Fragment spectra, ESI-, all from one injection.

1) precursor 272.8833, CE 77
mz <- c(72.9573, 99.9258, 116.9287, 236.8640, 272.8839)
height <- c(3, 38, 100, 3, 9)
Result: Likely inorganic or metal-containing ion. A better scan would help confirm this. Confidence 0.78. Retention time: 17.4 min.

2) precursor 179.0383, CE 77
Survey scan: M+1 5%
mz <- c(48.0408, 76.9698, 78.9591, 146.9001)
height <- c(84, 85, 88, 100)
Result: Tentative composition C6H11O4S-. A better scan would help confirm this. Some main peaks are unassigned, so the spectrum may be mixed. Retention time: 17.5 min.

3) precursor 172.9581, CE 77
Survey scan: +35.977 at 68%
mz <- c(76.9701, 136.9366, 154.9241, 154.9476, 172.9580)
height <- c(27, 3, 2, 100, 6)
ann <- c("CHO2S- (loss of CH4O3S)", NA, NA, "C2H3O4S2- (loss of H2O)", "C2H5O5S2- (precursor)")
Result: Tentative composition C2H5O5S2-. Another ion of the same compound would help confirm this. Confidence 0.86. Retention time: 17.5 min.

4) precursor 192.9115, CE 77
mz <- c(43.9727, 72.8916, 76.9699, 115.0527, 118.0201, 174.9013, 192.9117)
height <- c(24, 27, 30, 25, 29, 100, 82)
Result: Likely inorganic or metal-containing ion. Confidence 0.65. Retention time: 17.4 min.

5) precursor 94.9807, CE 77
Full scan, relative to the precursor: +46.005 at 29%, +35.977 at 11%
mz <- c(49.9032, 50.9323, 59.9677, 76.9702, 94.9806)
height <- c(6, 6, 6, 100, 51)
ann <- c(NA, NA, NA, "CHO2S- (loss of H2O)", "CH3O3S- (precursor)")
Result: Likely formula CH4O3S ([M-H]-, ion CH3O3S-). A better scan would help confirm this. Confidence 0.78. Retention time: 17.5 min.
Possible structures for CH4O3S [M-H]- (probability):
- Methanesulfonic acid, CS(=O)(=O)O (0.29)
- C=S(=O)(O)O (0.05)
- hydroxymethanesulfinic acid, O=S(O)CO (0.03)
- other (0.63)

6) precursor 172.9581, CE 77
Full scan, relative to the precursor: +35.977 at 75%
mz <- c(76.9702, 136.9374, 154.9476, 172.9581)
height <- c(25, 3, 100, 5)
ann <- c("CHO2S- (loss of CH4O3S)", NA, "C2H3O4S2- (loss of H2O)", "C2H5O5S2- (precursor)")
Result: Tentative composition C2H5O5S2-. Another ion of the same compound would help confirm this. Confidence 0.89. Retention time: 17.4 min.

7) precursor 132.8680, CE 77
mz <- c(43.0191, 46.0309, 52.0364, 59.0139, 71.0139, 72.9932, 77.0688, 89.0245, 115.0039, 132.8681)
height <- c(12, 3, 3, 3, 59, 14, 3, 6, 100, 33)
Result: Unknown. The spectrum may be mixed. Retention time: 17.5 min.

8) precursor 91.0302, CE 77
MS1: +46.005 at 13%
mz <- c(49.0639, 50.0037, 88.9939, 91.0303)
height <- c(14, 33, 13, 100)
ann <- c(NA, "C3N- (loss of C2H3N)", NA, "C5H3N2- (precursor)")
Result: Likely formula C5H4N2 ([M-H]-, ion C5H3N2-). Confidence 0.88. Retention time: 17.5 min.
Possible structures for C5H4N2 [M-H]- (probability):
- Pyrrole-2-carbonitrile, N#Cc1ccc[nH]1 (0.37)
- 1H-pyrrole-3-carbonitrile, N#Cc1cc[nH]c1 (0.05)
- other (0.58)

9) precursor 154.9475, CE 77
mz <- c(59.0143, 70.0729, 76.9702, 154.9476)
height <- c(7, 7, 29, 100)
ann <- c("C2H3O2- (loss of O2S2)", NA, "CHO2S- (loss of CH2O2S)", "C2H3O4S2- (precursor)")
Result: Composition C2H3O4S2-; not identified further. A better scan would help confirm this. Confidence 0.90. The spectrum may be mixed. Retention time: 17.5 min.

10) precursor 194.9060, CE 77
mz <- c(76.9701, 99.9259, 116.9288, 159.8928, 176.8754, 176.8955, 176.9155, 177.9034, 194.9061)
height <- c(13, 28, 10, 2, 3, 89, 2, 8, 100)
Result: Likely inorganic or metal-containing ion. Confidence 0.80. Retention time: 17.5 min.

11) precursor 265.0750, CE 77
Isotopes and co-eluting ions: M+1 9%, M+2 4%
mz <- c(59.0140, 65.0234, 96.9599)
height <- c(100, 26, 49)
ann <- c("C2H3O2-", NA, "HO4S-")
Result: Tentative composition C10H17O6S-. Confidence 0.83. Retention time: 17.5 min.

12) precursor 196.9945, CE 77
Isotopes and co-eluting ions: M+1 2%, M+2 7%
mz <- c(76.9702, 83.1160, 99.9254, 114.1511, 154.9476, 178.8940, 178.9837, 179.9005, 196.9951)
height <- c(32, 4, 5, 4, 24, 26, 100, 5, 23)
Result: Likely inorganic or metal-containing ion. Confidence 0.80. Retention time: 17.5 min.

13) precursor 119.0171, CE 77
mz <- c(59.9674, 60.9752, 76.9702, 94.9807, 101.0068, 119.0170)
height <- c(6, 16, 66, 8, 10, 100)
ann <- c(NA, "CHOS- (loss of C3H6O)", "CHO2S- (loss of C3H6)", NA, "C4H5OS- (loss of H2O)", "C4H7O2S- (precursor)")
Result: Tentative composition C4H7O2S-. Confidence 0.51. Retention time: 17.4 min.

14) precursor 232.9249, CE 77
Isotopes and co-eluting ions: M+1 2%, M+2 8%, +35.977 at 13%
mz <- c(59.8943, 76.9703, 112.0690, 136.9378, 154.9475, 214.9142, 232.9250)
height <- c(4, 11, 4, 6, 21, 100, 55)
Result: Likely inorganic or metal-containing ion. Confidence 0.80. Retention time: 17.5 min.

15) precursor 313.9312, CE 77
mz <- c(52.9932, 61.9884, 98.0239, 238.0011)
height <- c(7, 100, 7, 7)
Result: Likely inorganic or metal-containing ion. A better scan would help confirm this. Confidence 0.78. Retention time: 17.5 min.

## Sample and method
Sample origin: Escherichia coli
Acquired on: Thermo Orbitrap Exploris 240
Preparation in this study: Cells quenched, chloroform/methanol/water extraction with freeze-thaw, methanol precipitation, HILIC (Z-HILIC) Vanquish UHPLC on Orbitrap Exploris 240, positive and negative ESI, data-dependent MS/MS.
Dose: 4x MIC
Material: bacterial cell pellet
Time: 0 h
Strain: clinical isolate
Study: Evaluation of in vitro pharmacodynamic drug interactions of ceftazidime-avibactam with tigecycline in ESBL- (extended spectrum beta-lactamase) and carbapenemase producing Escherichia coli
